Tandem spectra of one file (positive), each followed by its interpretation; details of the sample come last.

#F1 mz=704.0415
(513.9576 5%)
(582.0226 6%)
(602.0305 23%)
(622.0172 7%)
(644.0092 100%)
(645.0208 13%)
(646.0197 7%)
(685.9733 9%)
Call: Tentative formulas, best first: C19H22ClF3N3O20+ 0.88. Top candidate: [M+H]+ of C19H21ClF3N3O20. If C19H22ClF3N3O20+: main product ions: 646.0197 C16H19ClF2N3O20+, 644.0092 C18H18ClF3NO19+, 622.0172 C18H16ClF3N3O16+, 513.9576 C11H8ClF3N3O15+. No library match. tR 5 s.

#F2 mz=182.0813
(95.0493 41%) [C6H7O+ (loss of C3H5NO2)]
(96.0510 7%)
(97.9685 17%)
(107.0499 15%) [C7H7O+ (loss of C2H5NO2)]
(108.0547 8%)
(109.0650 7%) [C7H9O+ (loss of C2H3NO2)]
(113.9666 15%)
(118.0670 12%)
(119.0492 100%) [C8H7O+ (loss of CH5NO2)]
(120.0526 10%)
(123.0454 59%)
(124.0498 15%)
(131.9746 19%)
(136.0762 100%) [C8H10NO+ (loss of CH2O2)]
(136.9547 9%)
(137.0633 9%)
(137.0779 23%)
(147.0432 9%) [C9H7O2+ (loss of H2O + NH3)]
Call: Ion C9H12NO3+, likely [M+H]+ of C9H11NO3; structure open. A better scan would help confirm this. tR 22 s.
Candidates for C9H11NO3 [M+H]+, with the chance of each: Tyrosine, NC(Cc1ccc(O)cc1)C(=O)O 0.11; o-Tyrosine, NC(Cc1ccccc1O)C(=O)O 0.04; 3-Hydroxyphenylalanine, NC(Cc1cccc(O)c1)C(=O)O 0.04; none of these 0.81

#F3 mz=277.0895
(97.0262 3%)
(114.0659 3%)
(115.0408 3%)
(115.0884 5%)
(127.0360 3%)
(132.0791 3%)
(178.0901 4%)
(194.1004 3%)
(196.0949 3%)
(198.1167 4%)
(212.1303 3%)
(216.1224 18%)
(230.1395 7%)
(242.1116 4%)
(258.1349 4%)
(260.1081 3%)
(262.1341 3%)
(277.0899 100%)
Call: Neutral losses: C6H12O6 to 97.0262. Small ions: 114.0659 C4H8N3O+. No confident formula. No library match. tR 15 s.

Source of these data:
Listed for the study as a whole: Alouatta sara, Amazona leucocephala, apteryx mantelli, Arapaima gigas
Mass spectrometer: maXis
Run details: method: Kinetex Polar C18, qTOF maXis, positive mode; extract: methanol, 6x diluted
Project: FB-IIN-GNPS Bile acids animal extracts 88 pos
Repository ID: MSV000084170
